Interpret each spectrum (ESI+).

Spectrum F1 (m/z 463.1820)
119.0830 / 63, 120.0794 / 128, 123.0789 / 100 = C6H12NaO+, 131.0843 / 62 = C10H11+, 144.0742 / 67, 147.1154 / 66, 152.1067 / 62 = C9H14NO+, 159.0902 / 206 = C8H12N2Na+, 179.1095 / 64, 187.0405 / 67, 203.0695 / 290 = C12H11O3+, 252.1253 / 66 = C16H16N2O+•, 287.1333 / 62, 288.1595 / 227 = C17H22NO3+, 289.1651 / 73, 297.0016 / 67, 299.1383 / 107, 309.1682 / 67, 313.0634 / 65, 313.1583 / 66, 316.1360 / 70, 326.0932 / 85, 370.3214 / 64, 370.6849 / 85, 392.8042 / 69, 420.2902 / 80, 448.1587 / 166 = C23H25N2NaO6+•, 463.1843 / 999 = C24H28N2NaO6+ precursor
[M+Na]+ of C24H28N2O6, probably Diferuloyl putrescine, COc1cc(C=CC(=O)NCCCCNC(=O)C=Cc2ccc(O)c(OC)c2)ccc1O. Likely class: Cinnamic acids and derivatives. This ion alone may not settle the call. Observed at 3.0 min.

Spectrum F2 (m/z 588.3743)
102.0687 / 88, 120.0804 / 245 = C8H10N+, 121.0809 / 133, 147.0455 / 86, 157.1365 / 122, 160.0427 / 171, 183.1494 / 213 = C10H19N2O+, 199.1813 / 245 = C11H23N2O+, 211.1440 / 146 = C11H19N2O2+, 215.1369 / 999, 216.1368 / 153, 217.1301 / 120 = C8H17N4O3+, 219.1207 / 89, 219.1433 / 110 = C8H19N4O3+, 227.1736 / 214, 229.1584 / 132 = C16H21O+, 246.1355 / 125 = C12H16N5O+, 255.1492 / 90 = C16H19N2O+, 328.2206 / 165, 332.1151 / 98, 455.9762 / 106, 464.2232 / 93, 475.1695 / 113, 509.2070 / 98, 558.0099 / 89, 559.0234 / 100, 586.0494 / 100, 586.2379 / 122
Tentative composition C31H50N5O6+. Observed at 3.1 min.
Candidates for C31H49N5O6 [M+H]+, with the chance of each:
- CCC(C)C(NC(=O)C(N)Cc1ccccc1)C(=O)NC(C(=O)N1CCCC1C(=O)NC(C(=O)O)C(C)C)C(C)CC (in silico) 0.11
- CCC(C)C(NC(=O)C(NC(=O)C1CCCN1C(=O)C(N)Cc1ccccc1)C(C)CC)C(=O)NC(C(=O)O)C(C)C 0.05
- CCC(C)C(NC(=O)C1CCCN1C(=O)C(N)Cc1ccccc1)C(=O)NC(CC(C)C)C(=O)NC(C(=O)O)C(C)C 0.03
- something else 0.81

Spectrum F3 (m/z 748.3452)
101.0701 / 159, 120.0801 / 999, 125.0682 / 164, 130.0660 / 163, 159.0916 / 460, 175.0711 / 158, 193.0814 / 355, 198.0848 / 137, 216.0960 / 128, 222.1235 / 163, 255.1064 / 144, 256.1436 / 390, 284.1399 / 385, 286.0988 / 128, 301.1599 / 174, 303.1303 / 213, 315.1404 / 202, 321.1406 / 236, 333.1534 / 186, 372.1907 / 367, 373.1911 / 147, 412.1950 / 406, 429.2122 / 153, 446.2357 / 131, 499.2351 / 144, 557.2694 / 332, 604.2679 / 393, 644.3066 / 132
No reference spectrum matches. No confident formula. Low-mass fragments fit 130.0660 C9H8N+, 101.0701 C4H9N2O+. Observed at 3.1 min.

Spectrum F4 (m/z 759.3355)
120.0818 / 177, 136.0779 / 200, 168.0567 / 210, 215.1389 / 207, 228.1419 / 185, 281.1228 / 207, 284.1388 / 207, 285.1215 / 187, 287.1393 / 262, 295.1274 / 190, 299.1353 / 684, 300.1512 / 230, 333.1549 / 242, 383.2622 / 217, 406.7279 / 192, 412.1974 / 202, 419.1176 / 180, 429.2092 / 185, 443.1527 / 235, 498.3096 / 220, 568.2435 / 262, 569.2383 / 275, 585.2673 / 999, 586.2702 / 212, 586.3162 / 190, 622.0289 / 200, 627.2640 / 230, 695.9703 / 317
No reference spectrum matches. No confident formula. Low-mass fragments fit 120.0818 C8H10N+. Observed at 3.2 min.

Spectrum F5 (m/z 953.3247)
120.0824 / 40, 136.0739 / 42, 159.0910 / 36, 241.1298 / 30, 258.1462 / 39, 285.1230 / 87 = C16H17N2O3+, 288.1145 / 38, 299.1377 / 390 = C17H19N2O3+, 300.1411 / 91, 301.1182 / 40, 301.1527 / 36, 303.1330 / 167 = C16H19N2O4+, 304.1367 / 59, 377.2139 / 30, 405.2104 / 31, 419.2233 / 34, 433.2153 / 37, 457.1597 / 55, 457.2190 / 45, 461.1489 / 51, 475.1698 / 999, 476.1732 / 299, 477.1760 / 61, 479.1693 / 68, 601.2574 / 48, 759.2915 / 41, 808.7729 / 35, 950.5043 / 39
C45H53N4O19+; most likely C45H52N4O19 as [M+H]+. No structure assigned. Observed at 3.2 min.

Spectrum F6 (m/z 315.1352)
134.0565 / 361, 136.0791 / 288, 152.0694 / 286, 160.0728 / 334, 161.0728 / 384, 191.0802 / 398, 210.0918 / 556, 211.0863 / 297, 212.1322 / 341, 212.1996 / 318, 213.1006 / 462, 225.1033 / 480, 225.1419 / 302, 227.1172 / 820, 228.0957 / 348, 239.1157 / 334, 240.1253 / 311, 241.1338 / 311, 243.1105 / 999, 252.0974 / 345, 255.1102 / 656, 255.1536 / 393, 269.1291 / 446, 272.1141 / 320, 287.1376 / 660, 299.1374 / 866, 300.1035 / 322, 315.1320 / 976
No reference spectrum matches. No confident formula. Precursor loses CH2O2 to 269.1291, C2H2O3 to 241.1338. Observed at 3.3 min.

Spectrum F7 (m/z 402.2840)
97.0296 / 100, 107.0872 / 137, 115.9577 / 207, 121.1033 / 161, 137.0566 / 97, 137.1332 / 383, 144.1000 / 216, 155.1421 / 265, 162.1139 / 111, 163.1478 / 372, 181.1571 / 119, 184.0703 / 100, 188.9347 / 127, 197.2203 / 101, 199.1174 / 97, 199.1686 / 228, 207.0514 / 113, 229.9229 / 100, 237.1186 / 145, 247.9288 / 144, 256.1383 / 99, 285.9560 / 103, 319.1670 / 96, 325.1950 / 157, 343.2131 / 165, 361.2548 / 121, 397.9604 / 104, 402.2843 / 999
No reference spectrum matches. Ranked ion formulas (unconfirmed): C21H40NO6+ (45% of fragment height). Precursor loses C3H9N to 343.2131. Low-mass fragments fit 163.1478 C12H19+, 137.1332 C10H17+. Observed at 3.4 min.

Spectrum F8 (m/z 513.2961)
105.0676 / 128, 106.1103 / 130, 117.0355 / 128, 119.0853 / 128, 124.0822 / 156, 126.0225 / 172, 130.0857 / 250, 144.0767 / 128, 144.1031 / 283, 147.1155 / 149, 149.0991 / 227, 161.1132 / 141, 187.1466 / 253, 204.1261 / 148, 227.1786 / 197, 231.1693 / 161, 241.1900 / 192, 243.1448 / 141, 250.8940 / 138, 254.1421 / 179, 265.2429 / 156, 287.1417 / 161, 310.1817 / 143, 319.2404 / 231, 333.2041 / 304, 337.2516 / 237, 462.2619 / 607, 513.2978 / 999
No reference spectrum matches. No confident formula. Low-mass fragments fit 119.0853 C9H11+. Observed at 3.4 min.

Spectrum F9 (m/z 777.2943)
103.0368 / 84, 103.0611 / 73, 107.0871 / 66, 120.0801 / 124 = C8H10N+, 130.1061 / 66, 133.0855 / 97 = C6H13O3+, 143.0786 / 65, 146.0949 / 124, 147.0672 / 124 = C7H7N4+, 228.1118 / 76 = C13H14N3O+, 243.1110 / 80 = C14H15N2O2+, 272.1503 / 86 = C13H22NO5+, 281.1294 / 100 = C17H17N2O2+, 282.1334 / 66 = C14H20NO5+, 285.1260 / 90 = C21H17O+, 299.1376 / 917 = C17H19N2O3+, 300.1430 / 168, 301.1453 / 85, 303.1329 / 152 = C16H19N2O4+, 304.1384 / 84 = C13H22NO7+, 322.1088 / 66, 437.3054 / 88, 458.1498 / 78, 475.1673 / 999, 475.2517 / 84, 476.1719 / 196, 477.1815 / 78, 605.2455 / 69
Tentative composition C39H45N4O13+. This ion alone may not settle the call. Observed at 3.4 min.

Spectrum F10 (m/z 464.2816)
95.0844 / 214 = C7H11+, 105.0711 / 284, 126.0222 / 404 = C2H8NO3S+, 133.0969 / 191, 149.1317 / 201 = C11H17+, 158.0832 / 280, 159.1161 / 315 = C12H15+, 187.1487 / 294 = C14H19+, 203.1408 / 210, 209.1329 / 290 = C16H17+, 213.1662 / 197 = C13H25S+, 215.1768 / 207, 223.1431 / 284, 225.1629 / 191 = C17H21+, 227.1436 / 404 = C16H19O+, 227.1837 / 258 = C14H27S+, 228.1405 / 212 = C12H22NOS+, 229.1542 / 205, 243.1706 / 239, 255.1785 / 195 = C15H27OS+, 295.2048 / 243 = C21H27O+, 319.2416 / 573 = C24H31+, 337.2509 / 999 = C24H33O+, 338.2561 / 451, 339.2693 / 193, 412.2839 / 887 = C26H38NO3+, 413.2831 / 235, 464.2801 / 432 = C26H42NO4S+ precursor
Tentative composition C26H42NO4S+. Likely class: Steroids and steroid derivatives. Observed at 3.7 min.

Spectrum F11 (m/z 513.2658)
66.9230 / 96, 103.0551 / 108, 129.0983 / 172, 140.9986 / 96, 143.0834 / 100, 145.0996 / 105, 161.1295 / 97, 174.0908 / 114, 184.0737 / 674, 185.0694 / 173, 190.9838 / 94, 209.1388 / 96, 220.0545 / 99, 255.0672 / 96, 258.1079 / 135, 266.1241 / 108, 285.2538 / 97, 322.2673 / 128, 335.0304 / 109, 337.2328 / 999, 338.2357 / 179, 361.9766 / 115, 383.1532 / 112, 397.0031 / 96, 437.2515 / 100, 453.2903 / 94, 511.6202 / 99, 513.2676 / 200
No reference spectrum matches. No confident formula. Precursor loses C6H8O6 to 337.2328. Low-mass fragments fit 103.0551 C8H7+. Observed at 4.0 min.

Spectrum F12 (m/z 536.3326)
94.0088 / 44, 99.0153 / 44, 104.1072 / 161 = C5H14NO+, 124.9984 / 124, 136.0732 / 68, 151.1131 / 42, 152.1093 / 43, 160.0503 / 56, 163.0136 / 41, 166.0613 / 49, 175.0600 / 42 = C7H11O5+, 184.0734 / 999 = C5H15NO4P+, 185.0791 / 139, 201.1139 / 40, 258.1092 / 42 = C8H21NO6P+, 260.0565 / 54, 299.1466 / 73, 302.1520 / 61 = C14H25NO4P+, 335.2560 / 44 = C21H35O3+, 341.2389 / 46, 367.1002 / 41, 388.8629 / 53, 394.2081 / 46, 442.2704 / 57 = C23H41NO5P+, 501.1848 / 42, 518.3333 / 95, 520.2530 / 41, 536.3325 / 124 = C26H51NO8P+ precursor
Likely the lipid PC 18:1 (C26H50NO8P, [M+H]+). Observed at 4.0 min.

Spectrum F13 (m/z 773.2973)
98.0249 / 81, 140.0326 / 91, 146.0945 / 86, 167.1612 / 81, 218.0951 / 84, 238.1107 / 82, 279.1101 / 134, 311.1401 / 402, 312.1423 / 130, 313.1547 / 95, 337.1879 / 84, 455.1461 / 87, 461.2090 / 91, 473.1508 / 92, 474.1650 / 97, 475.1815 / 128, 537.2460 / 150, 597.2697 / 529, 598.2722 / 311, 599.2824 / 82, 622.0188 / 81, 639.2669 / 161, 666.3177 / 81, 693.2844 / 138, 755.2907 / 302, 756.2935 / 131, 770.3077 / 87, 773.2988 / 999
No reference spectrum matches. No confident formula. Precursor loses H2O to 755.2907, C6H8O6 to 597.2697. Observed at 4.0 min.

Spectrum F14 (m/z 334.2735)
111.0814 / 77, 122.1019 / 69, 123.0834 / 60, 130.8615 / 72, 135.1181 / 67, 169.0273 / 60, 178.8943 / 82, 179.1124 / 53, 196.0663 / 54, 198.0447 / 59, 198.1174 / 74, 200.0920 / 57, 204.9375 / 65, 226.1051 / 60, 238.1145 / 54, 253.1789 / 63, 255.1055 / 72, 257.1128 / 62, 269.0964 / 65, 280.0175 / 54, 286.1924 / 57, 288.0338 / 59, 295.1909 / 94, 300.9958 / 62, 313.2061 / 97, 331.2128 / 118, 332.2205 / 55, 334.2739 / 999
Tentative composition C21H36NO2+. Observed at 4.2 min.

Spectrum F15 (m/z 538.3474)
104.1060 / 366 = C5H14NO+, 105.1094 / 37, 124.0828 / 40, 124.9989 / 102 = C2H6O4P+, 126.1455 / 40, 166.0621 / 38, 173.1297 / 53, 184.0732 / 999 = C5H15NO4P+, 185.0730 / 106, 186.0796 / 62, 190.1662 / 36, 196.9775 / 47, 258.1152 / 99, 261.2182 / 36, 269.0539 / 39, 314.1654 / 36, 355.2745 / 49, 367.0964 / 37, 386.1865 / 40, 387.2145 / 37, 444.2541 / 37, 463.1406 / 42, 468.2145 / 44, 485.3104 / 42, 518.3273 / 109, 519.3324 / 44, 520.3360 / 135 = C26H51NO7P+, 538.3505 / 234 = C26H53NO8P+ precursor
C26H53NO8P+; most likely C26H52NO8P as [M+H]+. No structure assigned. Likely class: Glycerophospholipids. Observed at 4.3 min.

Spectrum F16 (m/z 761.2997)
120.0808 / 95 = C8H10N+, 149.0992 / 105, 175.1096 / 88, 206.0773 / 93 = C6H12N3O5+, 217.0251 / 86, 227.0745 / 85, 271.1427 / 89 = C16H19N2O2+, 293.9302 / 93, 299.1383 / 999 = C17H19N2O3+, 300.1438 / 202, 345.1744 / 92, 351.1412 / 95, 371.2059 / 88, 395.2746 / 99, 437.1846 / 86, 475.1701 / 218, 501.6747 / 95, 525.5987 / 89, 539.9987 / 86, 554.6957 / 115, 583.2407 / 191, 584.2628 / 86, 595.1200 / 88, 622.0261 / 95, 643.0959 / 91, 665.0052 / 92, 695.9746 / 146, 740.9589 / 115
[M+H]+ of C39H44N4O12; a weak lead is Bilirubin glucuronide, C=CC1=C(C)C(=Cc2[nH]c(Cc3[nH]c(C=C4NC(=O)C(C)=C4C=C)c(C)c3CCC(=O)O)c(CCC(=O)OC3OC(C(=O)O)C(O)C(O)C3O)c2C)NC1=O or something close to it. Likely class: Tetrapyrroles and derivatives. This scan alone may not settle the call. Observed at 4.5 min.
Candidates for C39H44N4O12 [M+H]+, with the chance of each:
- Bilirubin glucuronide, C=CC1=C(C)C(=Cc2[nH]c(Cc3[nH]c(C=C4NC(=O)C(C)=C4C=C)c(C)c3CCC(=O)O)c(CCC(=O)OC3OC(C(=O)O)C(O)C(O)C3O)c2C)NC1=O 0.21
- mono(glucosyluronic acid)bilirubin, C=CC1=C(C)C(=Cc2[nH]c(Cc3[nH]c(C=C4NC(=O)C(C)=C4C=C)c(C)c3CCC(=O)OC3OC(C(=O)O)C(O)C(O)C3O)c(CCC(=O)O)c2C)NC1=O 0.19
- C=CC1=C(C)C(=Cc2[nH]c(Cc3[nH]c(C=C4NC(=O)C(C)=C4C=C)c(C)c3CCC(=O)O)c(CCC(=O)OC3C(O)C(O)OC(C(=O)O)C3O)c2C)NC1=O 0.03
- C=CC1=C(C)C(=Cc2[nH]c(Cc3[nH]c(C=C4NC(=O)C(C)=C4C=C)c(C)c3CCC(=O)O)c(CCC(=O)OC3C(O)OC(C(=O)O)C(O)C3O)c2C)NC1=O 0.03
- something else 0.54

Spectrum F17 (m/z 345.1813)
159.0109 / 104, 179.0990 / 108, 185.1073 / 105 = C12H13N2+, 197.1084 / 115 = C13H13N2+, 211.0842 / 185 = C10H13NO4+•, 211.1247 / 123, 212.1239 / 108, 212.1739 / 108, 213.0986 / 112 = C10H15NO4+•, 220.1018 / 112, 223.0785 / 111, 224.0930 / 150 = C11H14NO4+, 225.1004 / 420 = C14H13N2O+, 226.1097 / 181 = C14H14N2O+•, 227.1148 / 185 = C11H17NO4+•, 239.1164 / 635 = C15H15N2O+, 240.1213 / 130, 241.1362 / 229, 253.1302 / 127 = C13H19NO4+•, 254.1418 / 152 = C16H18N2O+•, 271.1453 / 234 = C16H19N2O2+, 281.1303 / 135 = C17H17N2O2+, 285.1527 / 172, 295.1958 / 108, 298.1305 / 126 = C17H18N2O3+•, 313.1550 / 999 = C18H21N2O3+, 314.1560 / 173, 326.8369 / 107
Tentative composition C19H25N2O4+. Observed at 4.5 min.
Candidates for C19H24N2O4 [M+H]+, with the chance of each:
- COCCN1C(=O)C(=Cc2ccc(N(C)C)cc2)C(C(=O)OC)=C1C 0.23
- CCC(=Nc1ccc(N)cc1)C1=C(O)C(C(=O)OC)C(C)(C)CC1=O 0.05
- something else 0.72

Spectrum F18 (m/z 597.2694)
201.1225 / 38 = C9H17N2O3+, 237.0986 / 34, 238.1123 / 36, 252.1239 / 33, 253.1340 / 77 = C16H17N2O+, 269.1268 / 42 = C16H17N2O2+, 279.1125 / 75 = C17H15N2O2+, 281.1260 / 53, 283.1405 / 39 = C12H19N4O4+, 285.1268 / 48 = C21H17O+, 286.1237 / 37 = C20H16NO+, 297.1221 / 890 = C17H17N2O3+, 298.1259 / 206, 299.1354 / 93 = C12H19N4O5+, 300.1410 / 55, 301.1509 / 45 = C12H21N4O5+, 311.1378 / 667 = C18H19N2O3+, 312.1398 / 251, 313.1487 / 105 = C13H21N4O5+, 314.1509 / 37, 404.1947 / 33, 465.2257 / 81, 495.2014 / 40 = C29H27N4O4+, 524.2380 / 43, 537.2442 / 39, 553.2760 / 38, 580.2442 / 41 = C34H34N3O6+, 597.2690 / 999 = C34H37N4O6+ precursor
C34H37N4O6+; most likely C34H36N4O6 as [M+H]+. No structure assigned. Likely class: Tetrapyrroles and derivatives. Observed at 5.0 min.
Candidates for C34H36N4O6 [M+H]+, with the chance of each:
- C=CC1=C(C)C(C=c2[nH]c(=Cc3[nH]c(C=C4NC(=O)C(C)=C4C=C)c(C)c3CCC(=O)O)c(CCC(=O)OC)c2C)=NC1=O (in silico) 0.05
- C=CC1=C(C)C(C=c2[nH]c(=Cc3[nH]c(C=C4NC(=O)C(C)=C4C=C)c(C)c3CCC(=O)OC)c(CCC(=O)O)c2C)=NC1=O (in silico) 0.05
- something else 0.90

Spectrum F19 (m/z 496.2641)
97.0648 / 55 = C6H9O+, 98.9838 / 105 = H4O4P+, 111.0813 / 65 = C7H11O+, 124.9971 / 77, 155.0104 / 79 = C3H8O5P+, 166.8529 / 58, 173.0200 / 105 = C3H10O6P+, 184.0730 / 999 = C5H15NO4P+, 185.0775 / 137, 186.0143 / 106 = C7H6O6+•, 197.0220 / 50, 218.2008 / 49, 219.2103 / 62 = C16H27+, 237.2210 / 157 = C16H29O+, 260.9259 / 49, 264.9904 / 55, 289.8074 / 49, 311.2566 / 558 = C19H35O3+, 312.0584 / 54, 312.2551 / 147 = C18H34NO3+, 312.2897 / 55 = C19H38NO2+, 313.2607 / 70, 314.1195 / 52, 324.2490 / 119, 329.1046 / 57, 391.2197 / 73, 437.1937 / 88 = C19H34O9P+, 455.2090 / 70
Likely the lipid LPS 16:1 (C22H42NO9P, [M+H]+). Observed at 5.4 min.

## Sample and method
Species: Homo sapiens
Instrument: maXis
Preparation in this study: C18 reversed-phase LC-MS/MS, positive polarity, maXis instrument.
Material: stool
Method: C18 LC-MS/MS, positive mode, maXis
Clinical group: inflammatory bowel disease
Data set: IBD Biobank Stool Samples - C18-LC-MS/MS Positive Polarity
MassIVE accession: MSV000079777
